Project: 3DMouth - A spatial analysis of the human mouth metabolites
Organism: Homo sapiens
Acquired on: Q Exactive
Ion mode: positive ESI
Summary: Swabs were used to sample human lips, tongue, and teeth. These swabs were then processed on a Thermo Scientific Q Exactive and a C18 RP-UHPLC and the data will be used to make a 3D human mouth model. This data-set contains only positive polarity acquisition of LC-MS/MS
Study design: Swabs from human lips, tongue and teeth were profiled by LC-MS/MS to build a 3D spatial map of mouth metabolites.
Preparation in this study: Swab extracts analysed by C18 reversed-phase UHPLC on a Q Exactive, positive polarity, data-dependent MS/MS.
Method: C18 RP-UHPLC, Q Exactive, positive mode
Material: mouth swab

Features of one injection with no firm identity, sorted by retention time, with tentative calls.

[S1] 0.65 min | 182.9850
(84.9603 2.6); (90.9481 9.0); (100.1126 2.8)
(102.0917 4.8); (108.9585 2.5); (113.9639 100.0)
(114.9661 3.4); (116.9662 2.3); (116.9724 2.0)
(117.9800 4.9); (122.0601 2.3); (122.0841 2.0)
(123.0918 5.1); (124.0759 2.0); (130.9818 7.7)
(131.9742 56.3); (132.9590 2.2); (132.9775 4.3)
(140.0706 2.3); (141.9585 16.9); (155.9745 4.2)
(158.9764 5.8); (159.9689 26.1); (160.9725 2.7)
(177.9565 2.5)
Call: Reads as inorganic or metal-containing ion.

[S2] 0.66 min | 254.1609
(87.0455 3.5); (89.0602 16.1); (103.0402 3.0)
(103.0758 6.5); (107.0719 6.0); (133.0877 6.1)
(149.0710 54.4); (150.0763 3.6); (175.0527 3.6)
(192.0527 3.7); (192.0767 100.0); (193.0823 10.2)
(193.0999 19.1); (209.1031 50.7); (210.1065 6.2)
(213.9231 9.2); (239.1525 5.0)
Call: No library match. No confident formula. Neutral losses: C2H7N to 209.1031. Small ions: 89.0602 C4H9O2+. Possible markers: 89.0602 (polyethylene glycol unit).

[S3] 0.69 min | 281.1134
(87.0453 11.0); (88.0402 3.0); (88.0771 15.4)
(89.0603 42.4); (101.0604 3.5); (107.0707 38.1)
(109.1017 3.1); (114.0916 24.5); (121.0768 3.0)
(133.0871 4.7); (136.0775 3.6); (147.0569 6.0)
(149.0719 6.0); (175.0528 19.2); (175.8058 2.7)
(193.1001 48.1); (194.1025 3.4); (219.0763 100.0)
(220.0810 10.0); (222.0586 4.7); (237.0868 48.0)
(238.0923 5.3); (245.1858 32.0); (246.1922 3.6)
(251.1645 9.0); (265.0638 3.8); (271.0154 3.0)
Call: Ion formula probably C13H17N2O5+. This scan alone may not settle the call.
Peaks:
  237.0868 = C11H13N2O4+ (C2H4O lost)
  219.0763 = C11H11N2O3+ (C2H6O2 lost)
  149.0719 = C8H9N2O+
  147.0569 = C8H7N2O+
  114.0916 = C6H12NO+
  107.0707 = C4H11O3+
  89.0603 = C4H9O2+
  88.0771 = C4H10NO+
  87.0453 = C4H7O2+
Structure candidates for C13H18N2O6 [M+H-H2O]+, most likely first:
  Cc1ccc(NC(=O)OCCO)cc1NC(=O)OCCO 0.16
  none of these 0.84

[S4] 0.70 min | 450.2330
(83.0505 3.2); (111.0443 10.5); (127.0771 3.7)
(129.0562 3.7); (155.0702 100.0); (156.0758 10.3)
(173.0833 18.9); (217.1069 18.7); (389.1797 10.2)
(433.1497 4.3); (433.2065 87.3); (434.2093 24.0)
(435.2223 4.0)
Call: [M+NH4]+ of C20H32O10, probably 1,4,7,14,17,20-hexaoxacyclohexacosane-8,13,21,26-tetrone, O=C1CCCCC(=O)OCCOCCOC(=O)CCCCC(=O)OCCOCCO1. Class: Carboxylic acids and derivatives.
Peaks:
  433.2065 = C20H33O10+ (NH3 lost)
  389.1797 = C18H29O9+ (C2H7NO lost)
  217.1069 = C10H17O5+
  111.0443 = C6H7O2+
Structure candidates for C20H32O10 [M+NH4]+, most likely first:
  1,4,7,14,17,20-hexaoxacyclohexacosane-8,13,21,26-tetrone, O=C1CCCCC(=O)OCCOCCOC(=O)CCCCC(=O)OCCOCCO1 0.74
  none of these 0.26

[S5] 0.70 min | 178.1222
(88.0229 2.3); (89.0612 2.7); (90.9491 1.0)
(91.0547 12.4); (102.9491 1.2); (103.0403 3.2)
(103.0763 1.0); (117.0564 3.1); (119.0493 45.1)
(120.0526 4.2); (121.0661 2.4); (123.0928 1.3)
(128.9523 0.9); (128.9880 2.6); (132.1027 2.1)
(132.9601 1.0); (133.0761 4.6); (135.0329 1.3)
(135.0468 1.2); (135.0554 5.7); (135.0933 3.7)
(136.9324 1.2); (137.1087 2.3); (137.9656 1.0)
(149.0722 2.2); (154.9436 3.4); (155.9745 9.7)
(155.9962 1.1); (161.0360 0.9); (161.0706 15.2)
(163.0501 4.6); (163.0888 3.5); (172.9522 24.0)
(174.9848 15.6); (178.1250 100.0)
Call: The ion is C11H16NO+. This scan alone may not settle the call.

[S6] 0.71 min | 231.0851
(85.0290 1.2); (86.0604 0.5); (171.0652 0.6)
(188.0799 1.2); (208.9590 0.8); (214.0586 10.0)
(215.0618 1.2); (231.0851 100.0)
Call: Ion formula probably C9H12N4NaO2+.
Peaks:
  231.0851 = C9H12N4NaO2+ precursor
  214.0586 = C9H9N3NaO2+ (NH3 lost)
  188.0799 = C8H11N3NaO+ (HNCO lost)
  171.0652 = C7H8N4Na+ (C2H4O2 lost)
  86.0604 = C4H8NO+
  85.0290 = C4H5O2+

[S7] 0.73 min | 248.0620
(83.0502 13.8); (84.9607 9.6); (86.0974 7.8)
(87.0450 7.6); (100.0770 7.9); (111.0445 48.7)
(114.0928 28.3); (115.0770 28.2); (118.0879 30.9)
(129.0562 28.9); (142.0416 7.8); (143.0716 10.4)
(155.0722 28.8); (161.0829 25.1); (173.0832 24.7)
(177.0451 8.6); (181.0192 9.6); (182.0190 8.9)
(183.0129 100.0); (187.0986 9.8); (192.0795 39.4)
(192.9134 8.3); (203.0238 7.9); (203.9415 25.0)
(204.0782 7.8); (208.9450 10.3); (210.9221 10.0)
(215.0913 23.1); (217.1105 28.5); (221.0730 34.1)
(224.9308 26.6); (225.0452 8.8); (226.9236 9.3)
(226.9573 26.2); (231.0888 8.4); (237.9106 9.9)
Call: Likely calcium adduct ion: CaC8H18NO3S+.

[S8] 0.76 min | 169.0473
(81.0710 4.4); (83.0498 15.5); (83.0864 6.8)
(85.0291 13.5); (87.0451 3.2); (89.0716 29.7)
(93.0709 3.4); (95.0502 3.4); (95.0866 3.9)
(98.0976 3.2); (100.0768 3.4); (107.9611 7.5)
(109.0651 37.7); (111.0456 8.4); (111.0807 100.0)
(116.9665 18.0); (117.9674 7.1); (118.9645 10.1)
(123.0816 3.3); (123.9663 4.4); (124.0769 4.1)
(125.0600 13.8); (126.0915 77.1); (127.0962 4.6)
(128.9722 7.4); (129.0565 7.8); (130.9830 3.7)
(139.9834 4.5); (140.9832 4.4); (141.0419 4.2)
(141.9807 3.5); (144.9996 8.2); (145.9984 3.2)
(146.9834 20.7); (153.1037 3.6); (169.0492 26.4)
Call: Ion formula probably C6H10NaO4+. Some main peaks are unassigned, so the spectrum may be mixed.
